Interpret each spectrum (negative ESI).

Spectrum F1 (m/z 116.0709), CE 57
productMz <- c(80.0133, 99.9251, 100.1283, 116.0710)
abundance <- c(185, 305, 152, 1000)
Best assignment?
Best ion formula, uncertain: C5H10NO2-. May be an in-source fragment. It comes off at 2.1 min.

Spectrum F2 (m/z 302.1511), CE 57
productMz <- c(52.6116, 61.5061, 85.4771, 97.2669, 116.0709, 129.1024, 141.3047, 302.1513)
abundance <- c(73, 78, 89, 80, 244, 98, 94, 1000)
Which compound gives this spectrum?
Tentatively N-{[2-(1H-indol-3-yl)ethyl]carbamoyl}-L-valine, CC(C)C(NC(=O)NCCc1c[nH]c2ccccc12)C(=O)O or a related isomer (C16H21N3O3, [M-H]-). It comes off at 2.1 min.

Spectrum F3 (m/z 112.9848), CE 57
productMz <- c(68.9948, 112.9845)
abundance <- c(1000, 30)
label <- c("CF3- (CO2 lost)", "C2F3O2- precursor")
Annotation?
[M-H]- of C2HF3O2, probably Trifluoroacetic acid, O=C(O)C(F)(F)F. This scan alone may not settle the call. It comes off at 2.2 min.
Possible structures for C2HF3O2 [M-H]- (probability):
  77% Trifluoroacetic acid, O=C(O)C(F)(F)F
  23% none of these

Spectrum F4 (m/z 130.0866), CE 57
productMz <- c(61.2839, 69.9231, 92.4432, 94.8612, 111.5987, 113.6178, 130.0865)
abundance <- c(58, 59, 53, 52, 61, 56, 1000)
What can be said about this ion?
Ion formula C6H12NO2-; adduct and structure open. May be an in-source fragment. It comes off at 2.2 min.

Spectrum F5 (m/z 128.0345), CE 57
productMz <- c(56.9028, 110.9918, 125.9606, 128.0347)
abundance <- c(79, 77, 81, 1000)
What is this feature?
Best ion formula, uncertain: C5H6NO3-. May be an in-source fragment. It comes off at 2.2 min.

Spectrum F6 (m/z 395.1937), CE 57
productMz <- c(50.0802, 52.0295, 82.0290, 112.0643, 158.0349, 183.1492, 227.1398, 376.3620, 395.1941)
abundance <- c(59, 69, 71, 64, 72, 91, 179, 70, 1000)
label <- c(NA, NA, "C4H4NO-", NA, NA, "C10H19N2O-", "C11H19N2O3- (C7H8N2O3 lost)", NA, "C18H27N4O6- precursor")
Annotation?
Likely formula C18H28N4O6 ([M-H]-, ion C18H27N4O6-). This scan alone may not settle the call. It comes off at 2.2 min.
Possible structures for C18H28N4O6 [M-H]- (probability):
  8% CCC(C)C(NC(=O)C1CCCN1C(=O)CNC(=O)C1CCC(=O)N1)C(=O)O (in silico)
  7% CC(C)CC(NC(=O)C1CCCN1C(=O)CNC(=O)C1CCC(=O)N1)C(=O)O (in silico)
  85% none of these

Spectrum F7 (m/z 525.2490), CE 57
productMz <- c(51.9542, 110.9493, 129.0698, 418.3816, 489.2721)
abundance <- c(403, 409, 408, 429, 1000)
label <- c(NA, "CClO4-", "C10H9-", NA, "C25H37N4O6- (HCl lost)")
Annotation?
Likely formula C25H38N4O6 ([M+Cl]-, ion C25H38ClN4O6-). This ion alone may not settle the call. It comes off at 2.2 min.

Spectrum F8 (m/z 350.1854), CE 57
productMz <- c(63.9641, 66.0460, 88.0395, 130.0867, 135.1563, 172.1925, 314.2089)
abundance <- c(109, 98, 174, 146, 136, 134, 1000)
label <- c(NA, NA, "C3H6NO2-", "C6H12NO2-", NA, NA, "C15H28N3O4- (HCl lost)")
Annotation?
Likely formula C15H29N3O4 ([M+Cl]-, ion C15H29ClN3O4-). It comes off at 2.2 min.
Possible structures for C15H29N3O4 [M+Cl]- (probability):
  10% Leu-Leu-Ala, CC(C)CC(N)C(=O)NC(CC(C)C)C(=O)NC(C)C(=O)O
  8% Ile-Ile-Ala, CCC(C)C(N)C(=O)NC(C(=O)NC(C)C(=O)O)C(C)CC
  5% Leu-Ile-Ala, CCC(C)C(NC(=O)C(N)CC(C)C)C(=O)NC(C)C(=O)O
  4% Ile-Leu-Ala, CCC(C)C(N)C(=O)NC(CC(C)C)C(=O)NC(C)C(=O)O
  4% Ile-Ala-Leu, CCC(C)C(N)C(=O)NC(C)C(=O)NC(CC(C)C)C(=O)O
  69% none of these

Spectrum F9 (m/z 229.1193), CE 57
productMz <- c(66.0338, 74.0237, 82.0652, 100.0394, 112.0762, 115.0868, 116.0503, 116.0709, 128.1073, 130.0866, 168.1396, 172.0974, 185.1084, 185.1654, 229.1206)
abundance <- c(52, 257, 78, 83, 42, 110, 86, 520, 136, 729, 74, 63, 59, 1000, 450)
label <- c("C4H4N- (C6H13NO4 lost)", "C2H4NO2- (C8H13NO2 lost)", "C5H8N- (C5H9NO4 lost)", "C4H6NO2- (C6H11NO2 lost)", "C6H10NO- (C4H7NO3 lost)", "C5H11N2O- (C5H6O3 lost)", "C8H6N- (C2H11NO4 lost)", "C5H10NO2- (C5H7NO2 lost)", "C7H14NO- (C3H3NO3 lost)", "C6H12NO2- (C4H5NO2 lost)", NA, "C8H14NO3- (C2H3NO lost)", NA, NA, NA)
Identity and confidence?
Best ion formula, uncertain: C10H17N2O4-. Likely class: Carboxylic acids and derivatives. This scan alone may not settle the call. The spectrum may be mixed. It comes off at 2.2 min.

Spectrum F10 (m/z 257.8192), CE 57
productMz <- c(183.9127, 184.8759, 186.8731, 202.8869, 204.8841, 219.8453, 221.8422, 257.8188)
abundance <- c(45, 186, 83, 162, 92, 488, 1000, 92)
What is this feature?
Reads as inorganic or metal-containing ion. It comes off at 2.2 min.

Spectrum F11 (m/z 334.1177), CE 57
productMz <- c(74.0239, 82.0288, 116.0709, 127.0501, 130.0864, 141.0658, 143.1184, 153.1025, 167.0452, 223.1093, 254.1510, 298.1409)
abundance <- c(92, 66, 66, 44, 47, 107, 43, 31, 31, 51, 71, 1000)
label <- c("C2H4NO2-", "C4H4NO-", "C5H10NO2-", "C5H7N2O2-", "C6H12NO2-", "C6H9N2O2- (C7H12ClNO3 lost)", "C7H15N2O- (C6H6ClNO4 lost)", NA, NA, NA, "C12H20N3O3- (CHClO2 lost)", "C13H20N3O5- (HCl lost)")
Which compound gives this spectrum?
Likely formula C13H21N3O5 ([M+Cl]-, ion C13H21ClN3O5-). It comes off at 2.2 min.
Possible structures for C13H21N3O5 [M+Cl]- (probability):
  14% CC(C)CC(NC(=O)C1CCC(=O)N1)C(=O)NCC(=O)O (in silico)
  5% CCC(C)C(NC(=O)C1CCC(=O)N1)C(=O)NCC(=O)O (in silico)
  81% none of these

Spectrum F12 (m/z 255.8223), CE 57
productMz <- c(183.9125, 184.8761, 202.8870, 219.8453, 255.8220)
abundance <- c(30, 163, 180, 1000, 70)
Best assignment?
Reads as inorganic or metal-containing ion. It comes off at 2.2 min.

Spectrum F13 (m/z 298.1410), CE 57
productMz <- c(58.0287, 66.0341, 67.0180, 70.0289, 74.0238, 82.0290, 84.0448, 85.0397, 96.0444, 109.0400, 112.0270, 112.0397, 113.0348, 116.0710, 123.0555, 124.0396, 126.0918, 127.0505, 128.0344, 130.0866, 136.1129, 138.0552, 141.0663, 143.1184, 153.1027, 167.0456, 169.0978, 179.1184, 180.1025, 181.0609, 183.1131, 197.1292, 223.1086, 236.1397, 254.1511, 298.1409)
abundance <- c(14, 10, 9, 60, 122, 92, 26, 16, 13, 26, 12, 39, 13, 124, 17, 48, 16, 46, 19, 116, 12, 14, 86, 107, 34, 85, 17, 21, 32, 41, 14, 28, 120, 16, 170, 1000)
label <- c("C2H4NO-", "C4H4N-", "C4H3O-", "C3H4NO-", "C2H4NO2-", "C4H4NO-", "C4H6NO-", "C3H5N2O-", "C5H6NO-", "C5H5N2O- (C8H15NO4 lost)", NA, "C5H6NO2- (C8H14N2O3 lost)", "C4H5N2O2- (C9H15NO3 lost)", "C5H10NO2- (C8H10N2O3 lost)", "C6H7N2O- (C7H13NO4 lost)", "C6H6NO2- (C7H14N2O3 lost)", "C7H12NO- (C6H8N2O4 lost)", "C5H7N2O2- (C8H13NO3 lost)", "C5H6NO3- (C8H14N2O2 lost)", "C6H12NO2- (C7H8N2O3 lost)", "C9H14N- (C4H6N2O5 lost)", "C7H8NO2- (C6H12N2O3 lost)", "C6H9N2O2- (C7H11NO3 lost)", "C7H15N2O- (C6H5NO4 lost)", "C8H13N2O- (C5H7NO4 lost)", "C7H7N2O3- (C6H13NO2 lost)", "C8H13N2O2- (C5H7NO3 lost)", "C10H15N2O- (C3H5NO4 lost)", "C10H14NO2- (C3H6N2O3 lost)", "C8H9N2O3- (C5H11NO2 lost)", "C9H15N2O2- (C4H5NO3 lost)", "C10H17N2O2- (C3H3NO3 lost)", "C11H15N2O3- (C2H5NO2 lost)", "C12H18N3O2- (CH2O3 lost)", "C12H20N3O3- (CO2 lost)", "C13H20N3O5- precursor")
Best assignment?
Likely formula C13H21N3O5 ([M-H]-, ion C13H20N3O5-). It comes off at 2.2 min.

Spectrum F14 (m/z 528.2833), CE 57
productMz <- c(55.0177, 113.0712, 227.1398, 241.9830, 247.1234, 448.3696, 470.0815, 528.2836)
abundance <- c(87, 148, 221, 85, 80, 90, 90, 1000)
label <- c("C3H3O-", "C5H9N2O-", "C11H19N2O3-", NA, "C17H15N2-", NA, NA, "C27H38N5O6- precursor")
Annotation?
Tentatively CCC(C)C(NC(=O)C1CCCN1C(=O)C(Cc1ccccc1)NC(=O)C1CCCN1C(=O)CN)C(=O)O or a related isomer (C27H39N5O6, [M-H]-). Likely class: Polypeptides. This scan alone may not settle the call. It comes off at 2.2 min.
Possible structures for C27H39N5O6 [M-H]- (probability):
  15% CC(C)CC(NC(=O)C1CCCN1C(=O)C(Cc1ccccc1)NC(=O)C1CCCN1C(=O)CN)C(=O)O
  8% CCC(C)C(NC(=O)C1CCCN1C(=O)C(Cc1ccccc1)NC(=O)C1CCCN1C(=O)CN)C(=O)O
  77% none of these

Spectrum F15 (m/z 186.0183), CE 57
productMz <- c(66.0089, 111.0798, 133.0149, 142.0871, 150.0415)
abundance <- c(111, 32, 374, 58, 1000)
label <- c(NA, NA, NA, NA, "C5H4N5O- (HCl lost)")
Best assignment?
[M+Cl]- of C5H5N5O, probably guanine, Nc1nc(O)c2[nH]cnc2n1. It comes off at 2.2 min.
Possible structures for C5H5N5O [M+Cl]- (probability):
  86% guanine, Nc1nc(O)c2[nH]cnc2n1
  14% none of these

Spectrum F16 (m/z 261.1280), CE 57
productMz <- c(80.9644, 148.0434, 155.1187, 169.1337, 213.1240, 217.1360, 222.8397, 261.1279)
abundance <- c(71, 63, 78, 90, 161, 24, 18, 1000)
label <- c("HO3S- (C11H20N2 lost)", "C5H10NO2S- (C6H11NO lost)", "C8H15N2O- (C3H6O2S lost)", "C9H17N2O- (C2H4O2S lost)", "C10H17N2O3- (CH4S lost)", "C10H21N2OS- (CO2 lost)", NA, "C11H21N2O3S- precursor")
Identity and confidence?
Tentatively Leu-met, CSCCC(NC(=O)C(N)CC(C)C)C(=O)O or a related isomer (C11H22N2O3S, [M-H]-). It comes off at 2.2 min.
Possible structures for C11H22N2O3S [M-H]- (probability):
  18% H-Ile-Met-OH, CCC(C)C(N)C(=O)NC(CCSC)C(=O)O
  18% Leu-met, CSCCC(NC(=O)C(N)CC(C)C)C(=O)O
  64% none of these

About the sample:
Acquired on: Thermo Q Exactive HF hybrid Orbitrap
Study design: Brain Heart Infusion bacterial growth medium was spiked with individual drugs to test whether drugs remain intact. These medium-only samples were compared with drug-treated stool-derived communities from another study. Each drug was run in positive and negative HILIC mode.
Run details: run type: medium control; material: bacterial growth medium; medium: Brain Heart Infusion; treatment: vehicle (DMSO); dose: 20 µM
Title: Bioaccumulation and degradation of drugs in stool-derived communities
